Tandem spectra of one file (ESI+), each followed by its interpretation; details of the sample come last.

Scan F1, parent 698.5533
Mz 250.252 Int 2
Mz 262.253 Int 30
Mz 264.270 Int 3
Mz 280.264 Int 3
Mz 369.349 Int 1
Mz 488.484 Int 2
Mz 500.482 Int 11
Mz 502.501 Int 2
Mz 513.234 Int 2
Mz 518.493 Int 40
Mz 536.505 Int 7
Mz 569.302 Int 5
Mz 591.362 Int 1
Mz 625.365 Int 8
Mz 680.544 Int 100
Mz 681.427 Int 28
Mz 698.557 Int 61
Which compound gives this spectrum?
Tentatively the lipid HexCer 34:2;O2 (C40H75NO8, [M+H]+). (p = 0.52). Eluted at 5.6 min.
Peaks:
262.253 = C18H32N+
500.482 = C34H62NO+
518.493 = C34H64NO2+
536.505 = C34H66NO3+
680.544 = C40H74NO7+
698.557 = C40H76NO8+ precursor

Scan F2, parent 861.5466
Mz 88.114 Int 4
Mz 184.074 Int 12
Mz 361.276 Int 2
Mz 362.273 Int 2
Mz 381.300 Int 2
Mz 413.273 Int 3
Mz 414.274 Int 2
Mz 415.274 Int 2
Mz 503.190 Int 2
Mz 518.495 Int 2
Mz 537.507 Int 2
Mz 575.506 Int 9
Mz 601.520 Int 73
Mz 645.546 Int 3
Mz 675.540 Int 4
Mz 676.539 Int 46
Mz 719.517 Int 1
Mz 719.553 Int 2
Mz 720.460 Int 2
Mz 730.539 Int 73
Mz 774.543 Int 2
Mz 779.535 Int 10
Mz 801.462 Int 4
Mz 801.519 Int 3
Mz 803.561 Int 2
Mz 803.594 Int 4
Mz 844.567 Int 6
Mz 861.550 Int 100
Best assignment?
Ion C45H82O13P+, likely [M+H]+ of C45H81O13P; structure open. (p = 0.71). Eluted at 5.6 min.
Peaks:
575.506 = C37H67O4+
601.520 = C39H69O4+
675.540 = C38H75O9+
861.550 = C45H82O13P+ precursor

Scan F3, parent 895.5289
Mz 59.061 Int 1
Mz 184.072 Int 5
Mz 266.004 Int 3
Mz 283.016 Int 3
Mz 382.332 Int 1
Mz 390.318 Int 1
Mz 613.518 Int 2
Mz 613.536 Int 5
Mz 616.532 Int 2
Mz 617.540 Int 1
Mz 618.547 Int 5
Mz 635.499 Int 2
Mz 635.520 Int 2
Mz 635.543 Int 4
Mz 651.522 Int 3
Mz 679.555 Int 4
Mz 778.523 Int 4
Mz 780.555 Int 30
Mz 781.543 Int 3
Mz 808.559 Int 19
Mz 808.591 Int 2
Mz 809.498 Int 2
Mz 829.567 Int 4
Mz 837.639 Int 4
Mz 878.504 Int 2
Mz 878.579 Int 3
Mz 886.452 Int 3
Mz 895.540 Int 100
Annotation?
Best ion formula, uncertain: C46H81NaO13P+. (p = 0.56). Eluted at 5.7 min.
Peaks:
184.072 = C9H12O4+•
895.540 = C46H81NaO13P+ precursor

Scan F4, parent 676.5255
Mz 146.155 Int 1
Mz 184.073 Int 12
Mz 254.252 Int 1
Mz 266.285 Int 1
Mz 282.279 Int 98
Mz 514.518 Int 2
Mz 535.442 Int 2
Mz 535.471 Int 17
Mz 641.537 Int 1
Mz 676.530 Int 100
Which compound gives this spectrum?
Tentatively the lipid PC O-29:1 (C37H74NO7P, [M+H]+). (p = 0.68). Eluted at 5.7 min.
Peaks:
184.073 = C5H15NO4P+
282.279 = C18H36NO+
535.471 = C34H63O4+
676.530 = C37H75NO7P+ precursor

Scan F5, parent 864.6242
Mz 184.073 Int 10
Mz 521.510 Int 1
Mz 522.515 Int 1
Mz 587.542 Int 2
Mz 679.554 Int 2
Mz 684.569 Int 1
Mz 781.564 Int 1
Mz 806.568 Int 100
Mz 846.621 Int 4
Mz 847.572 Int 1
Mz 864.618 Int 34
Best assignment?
Tentatively the lipid Hex2Cer 34:1;O2 (C46H87NO13, [M+H]+). The selected precursor is its M+2 isotope peak. (p = 0.58). Eluted at 5.7 min.

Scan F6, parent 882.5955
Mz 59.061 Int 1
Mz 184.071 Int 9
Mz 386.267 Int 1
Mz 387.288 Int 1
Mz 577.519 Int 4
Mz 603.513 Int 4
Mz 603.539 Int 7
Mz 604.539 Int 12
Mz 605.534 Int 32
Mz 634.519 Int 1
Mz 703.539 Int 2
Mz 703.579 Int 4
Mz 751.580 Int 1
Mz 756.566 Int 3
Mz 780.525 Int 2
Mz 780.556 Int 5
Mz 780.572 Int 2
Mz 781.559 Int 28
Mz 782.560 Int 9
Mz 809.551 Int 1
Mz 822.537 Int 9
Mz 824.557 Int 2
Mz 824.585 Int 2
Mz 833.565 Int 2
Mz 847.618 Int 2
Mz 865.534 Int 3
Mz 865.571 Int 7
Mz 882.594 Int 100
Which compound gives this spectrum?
Best ion formula, uncertain: C45H87NO13P+. The selected precursor is its M+2 isotope peak. (p = 0.58). Eluted at 5.7 min.

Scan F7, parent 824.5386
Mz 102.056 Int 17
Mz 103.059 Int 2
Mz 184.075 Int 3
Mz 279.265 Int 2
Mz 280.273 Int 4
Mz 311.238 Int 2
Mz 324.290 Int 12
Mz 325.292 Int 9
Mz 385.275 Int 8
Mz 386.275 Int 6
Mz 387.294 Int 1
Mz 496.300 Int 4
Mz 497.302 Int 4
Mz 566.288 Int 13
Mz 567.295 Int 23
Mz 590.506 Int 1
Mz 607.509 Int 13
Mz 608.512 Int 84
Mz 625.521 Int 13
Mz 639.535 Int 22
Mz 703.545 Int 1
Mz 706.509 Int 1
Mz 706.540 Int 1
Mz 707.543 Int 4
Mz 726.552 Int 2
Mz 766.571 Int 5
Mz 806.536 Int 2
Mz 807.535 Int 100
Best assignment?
Best ion formula, uncertain: C45H79NO10P+. Eluted at 5.8 min.

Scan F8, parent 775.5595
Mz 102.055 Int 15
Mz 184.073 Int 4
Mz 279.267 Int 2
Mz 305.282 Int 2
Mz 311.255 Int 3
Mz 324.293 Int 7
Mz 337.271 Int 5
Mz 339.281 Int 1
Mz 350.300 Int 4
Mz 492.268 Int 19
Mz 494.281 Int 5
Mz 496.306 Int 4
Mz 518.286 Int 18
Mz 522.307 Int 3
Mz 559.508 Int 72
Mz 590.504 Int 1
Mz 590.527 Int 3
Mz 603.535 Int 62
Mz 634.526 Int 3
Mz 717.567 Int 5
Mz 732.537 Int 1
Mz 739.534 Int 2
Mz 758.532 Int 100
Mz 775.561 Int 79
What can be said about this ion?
Precursor loses NH3 to 758.532. Small ions: 102.055 C4H8NO2+. No formula scored well. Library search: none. Eluted at 6.0 min.

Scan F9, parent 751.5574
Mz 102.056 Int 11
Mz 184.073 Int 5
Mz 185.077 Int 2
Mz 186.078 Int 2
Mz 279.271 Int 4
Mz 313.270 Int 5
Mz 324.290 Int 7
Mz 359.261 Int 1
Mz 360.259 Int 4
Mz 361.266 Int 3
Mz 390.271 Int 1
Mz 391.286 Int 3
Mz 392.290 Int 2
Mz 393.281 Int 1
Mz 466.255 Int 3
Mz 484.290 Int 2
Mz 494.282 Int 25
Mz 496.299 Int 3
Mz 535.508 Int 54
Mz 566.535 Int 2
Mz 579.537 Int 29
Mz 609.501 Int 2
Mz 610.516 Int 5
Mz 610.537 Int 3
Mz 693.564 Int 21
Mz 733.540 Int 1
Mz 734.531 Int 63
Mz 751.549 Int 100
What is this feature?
Precursor loses NH3 to 734.531. Small ions: 102.056 C4H8NO2+. No formula scored well. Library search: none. Eluted at 6.3 min.

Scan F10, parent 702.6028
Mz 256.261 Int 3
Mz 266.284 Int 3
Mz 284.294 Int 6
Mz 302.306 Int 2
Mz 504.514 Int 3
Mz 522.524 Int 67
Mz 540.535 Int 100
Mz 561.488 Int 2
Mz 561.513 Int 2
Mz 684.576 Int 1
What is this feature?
Ranked ion formulas (unconfirmed): C44H80NO5+ (91% of fragment height). Top candidate: [M+NH4]+ of C44H76O5. Assuming C44H80NO5+: fragment formulas: 540.535 C34H70NO3+, 522.524 C34H68NO2+, 284.294 C18H38NO+. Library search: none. Eluted at 6.3 min.

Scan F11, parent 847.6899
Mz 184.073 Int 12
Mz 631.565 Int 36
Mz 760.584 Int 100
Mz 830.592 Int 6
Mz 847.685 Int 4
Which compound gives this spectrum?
Likely the lipid PC 39:1 (C47H92NO8P, [M+NH4]+). (p = 0.83). Eluted at 6.6 min.
Peaks:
184.073 = C5H15NO4P+
760.584 = C42H83NO8P+
847.685 = C47H96N2O8P+ precursor

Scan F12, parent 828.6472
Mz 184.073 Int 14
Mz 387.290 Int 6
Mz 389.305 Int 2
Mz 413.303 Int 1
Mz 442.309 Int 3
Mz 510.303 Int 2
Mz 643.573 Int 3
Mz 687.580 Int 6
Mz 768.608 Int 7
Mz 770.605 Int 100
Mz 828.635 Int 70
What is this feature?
Best ion formula, uncertain: C47H91NO8P+. Eluted at 7.0 min.
Peaks:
184.073 = C5H15NO4P+
387.290 = C25H39O3+
770.605 = C44H85NO7P+

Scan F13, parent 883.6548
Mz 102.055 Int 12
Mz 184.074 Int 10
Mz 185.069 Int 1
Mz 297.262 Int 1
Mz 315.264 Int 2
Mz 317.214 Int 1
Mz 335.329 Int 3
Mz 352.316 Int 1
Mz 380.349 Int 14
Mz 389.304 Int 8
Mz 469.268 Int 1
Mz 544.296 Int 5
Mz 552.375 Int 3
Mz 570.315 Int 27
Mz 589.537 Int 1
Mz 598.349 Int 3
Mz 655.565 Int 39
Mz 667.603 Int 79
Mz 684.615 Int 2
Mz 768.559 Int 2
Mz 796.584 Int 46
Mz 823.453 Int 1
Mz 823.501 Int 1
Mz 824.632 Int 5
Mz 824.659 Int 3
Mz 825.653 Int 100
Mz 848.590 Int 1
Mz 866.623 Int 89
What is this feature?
Best ion formula, uncertain: C49H92N2O9P+. (p = 0.56). Eluted at 7.3 min.
Peaks:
102.055 = C4H8NO2+
184.074 = C5H15NO4P+
389.304 = C25H41O3+
796.584 = C45H83NO8P+
866.623 = C49H89NO9P+

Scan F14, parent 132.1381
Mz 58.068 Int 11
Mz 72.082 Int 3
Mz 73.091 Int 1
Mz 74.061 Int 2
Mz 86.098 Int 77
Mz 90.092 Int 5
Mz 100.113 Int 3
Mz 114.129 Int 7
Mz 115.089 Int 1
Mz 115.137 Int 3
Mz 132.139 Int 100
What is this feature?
Best ion formula, uncertain: C7H18NO+. A better scan would help confirm this. Eluted at 7.4 min.

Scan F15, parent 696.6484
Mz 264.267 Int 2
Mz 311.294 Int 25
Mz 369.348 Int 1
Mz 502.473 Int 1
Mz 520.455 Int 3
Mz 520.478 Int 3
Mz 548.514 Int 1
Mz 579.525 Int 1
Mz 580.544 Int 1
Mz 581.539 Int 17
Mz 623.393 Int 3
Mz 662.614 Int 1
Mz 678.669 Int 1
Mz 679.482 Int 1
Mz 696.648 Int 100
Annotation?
[M]+ of C43H86NO5; a weak lead is 2-hydroxyethyl-methyl-bis(2-octadecanoyloxyethyl)azanium, CCCCCCCCCCCCCCCCCC(=O)OCC[N+](C)(CCO)CCOC(=O)CCCCCCCCCCCCCCCCC or something close to it. (p = 0.51). Eluted at 7.4 min.
Peaks:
311.294 = C20H39O2+
696.648 = C43H86NO5+ precursor
Structure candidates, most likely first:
2-hydroxyethyl-methyl-bis(2-octadecanoyloxyethyl)azanium, CCCCCCCCCCCCCCCCCC(=O)OCC[N+](C)(CCO)CCOC(=O)CCCCCCCCCCCCCCCCC as [M]+: 0.41
CCCCCCCCCCCCCCCCCC(=O)OCCN(CCCO)CCOC(=O)CCCCCCCCCCCCCCCCC as [M+H]+: 0.07
not listed: 0.52

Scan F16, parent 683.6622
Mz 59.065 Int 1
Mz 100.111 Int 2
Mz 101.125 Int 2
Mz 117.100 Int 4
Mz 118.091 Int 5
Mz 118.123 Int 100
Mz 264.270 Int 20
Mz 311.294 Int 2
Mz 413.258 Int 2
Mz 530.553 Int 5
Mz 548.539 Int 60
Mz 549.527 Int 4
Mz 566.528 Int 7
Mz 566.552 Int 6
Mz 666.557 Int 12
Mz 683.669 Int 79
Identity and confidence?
Small ions: 118.123 C6H16NO+. Ranked ion formulas (unconfirmed): C42H87N2O4+ (48% of fragment height). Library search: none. Eluted at 7.4 min.

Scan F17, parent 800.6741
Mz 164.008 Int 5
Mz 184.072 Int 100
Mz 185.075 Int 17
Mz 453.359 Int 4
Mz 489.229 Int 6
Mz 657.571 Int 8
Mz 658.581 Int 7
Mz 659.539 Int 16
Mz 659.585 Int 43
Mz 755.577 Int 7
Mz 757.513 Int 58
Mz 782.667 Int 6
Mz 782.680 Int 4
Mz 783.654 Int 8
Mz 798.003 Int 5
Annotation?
Tentatively the lipid SM 41:2;O2 (C46H91N2O6P, [M+H]+). The selected precursor is its M+1 isotope peak. (p = 0.51). Eluted at 7.4 min.

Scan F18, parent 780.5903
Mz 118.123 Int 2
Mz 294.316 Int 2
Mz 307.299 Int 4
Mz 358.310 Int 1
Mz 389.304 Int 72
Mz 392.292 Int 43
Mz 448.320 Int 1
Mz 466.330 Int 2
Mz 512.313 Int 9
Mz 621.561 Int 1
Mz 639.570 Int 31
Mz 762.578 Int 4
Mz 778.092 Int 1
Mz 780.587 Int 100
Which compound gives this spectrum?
Tentatively the lipid PE O-40:5 (C45H82NO7P, [M+H]+). (p = 0.52). Eluted at 7.6 min.
Peaks:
307.299 = C21H39O+
389.304 = C25H41O3+
392.292 = C20H43NO4P+
512.313 = C27H47NO6P+
639.570 = C43H75O3+
762.578 = C45H81NO6P+
780.587 = C45H83NO7P+ precursor

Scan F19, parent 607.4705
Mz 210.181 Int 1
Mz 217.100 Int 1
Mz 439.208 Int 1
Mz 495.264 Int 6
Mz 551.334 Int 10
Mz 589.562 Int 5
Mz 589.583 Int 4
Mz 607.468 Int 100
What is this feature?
Best ion formula, uncertain: C35H68KO5+. This ion alone may not settle the call. Eluted at 7.9 min.

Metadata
Organism: Homo sapiens
Run details: genotype: ACADM knockdown (shACADM4); strain: GSC 8-11; material: cultured cells
Study: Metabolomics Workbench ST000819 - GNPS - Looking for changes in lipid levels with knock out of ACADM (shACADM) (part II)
